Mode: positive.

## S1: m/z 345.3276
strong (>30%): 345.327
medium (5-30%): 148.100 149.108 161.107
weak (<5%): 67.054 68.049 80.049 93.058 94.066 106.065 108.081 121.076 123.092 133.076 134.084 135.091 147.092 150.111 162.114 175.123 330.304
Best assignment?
By mass alone: 161.107 C10H13N2+, 149.108 C9H13N2+, 147.092 C9H11N2+, 133.076 C8H9N2+, 108.081 C7H10N+, 106.065 C7H8N+, 80.049 C5H6N+. Candidate ion formulas, none certain: C23H41N2+ 0.38. Observed at 23.7 min.

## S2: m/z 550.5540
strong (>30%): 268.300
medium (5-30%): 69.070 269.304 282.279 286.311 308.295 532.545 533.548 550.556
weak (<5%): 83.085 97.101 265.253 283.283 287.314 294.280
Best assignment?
Ion C36H72NO2+, likely [M+H]+ of C36H71NO2; structure open. Confidence 0.77. Observed at 26.3 min.
Assigned peaks: 69.070 C5H9+; 83.085 C6H11+; 268.300 C18H38N+; 282.279 C18H36NO+; 286.311 C18H40NO+; 294.280 C19H36NO+; 308.295 C20H38NO+; 532.545 C36H70NO+; 550.556 C36H72NO2+ (precursor)
Ranked candidates for C36H71NO2 [M+H]+: 7% CCCCCCCCC=CCCCCCCCC(=O)NCCC(O)CCCCCCCCCCCCCCC (in silico); 4% CCCCCCCCC=CCCCCCCCC(=O)NC(C)C(O)CCCCCCCCCCCCCCC (in silico); 89% something else

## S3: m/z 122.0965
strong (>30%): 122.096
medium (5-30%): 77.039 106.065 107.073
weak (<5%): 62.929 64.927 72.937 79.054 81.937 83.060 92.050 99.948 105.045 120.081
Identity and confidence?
Ion C8H12N+, likely [M+H]+ of C8H11N; structure open. Confidence 0.88. Observed at 27.4 min.
Assigned peaks: 77.039 C6H5+; 79.054 C6H7+; 92.050 C6H6N+; 106.065 C7H8N+; 107.073 C7H9N+•; 122.096 C8H12N+ (precursor)
Ranked candidates for C8H11N [M+H]+: 22% 2,4,6-Trimethylpyridine, Cc1cc(C)nc(C)c1; 4% 2,3,6-trimethylpyridine, Cc1ccc(C)c(C)n1; 3% 2,4,5-trimethylpyridine, Cc1cc(C)c(C)cn1; 71% something else

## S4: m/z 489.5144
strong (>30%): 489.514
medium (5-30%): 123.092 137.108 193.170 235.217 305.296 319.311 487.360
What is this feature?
By mass alone: 137.108 C8H13N2+, 123.092 C7H11N2+. Observed at 24.0 min.

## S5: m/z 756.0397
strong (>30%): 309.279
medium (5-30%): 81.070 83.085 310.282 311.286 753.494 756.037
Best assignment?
By mass alone: 83.085 C6H11+, 81.070 C6H9+. Observed at 26.9 min.

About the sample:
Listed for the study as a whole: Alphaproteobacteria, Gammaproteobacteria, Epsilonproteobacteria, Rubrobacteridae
Acquired on: maXis
Material: bacterial cells
Extract: acetone extract of biomass
Method: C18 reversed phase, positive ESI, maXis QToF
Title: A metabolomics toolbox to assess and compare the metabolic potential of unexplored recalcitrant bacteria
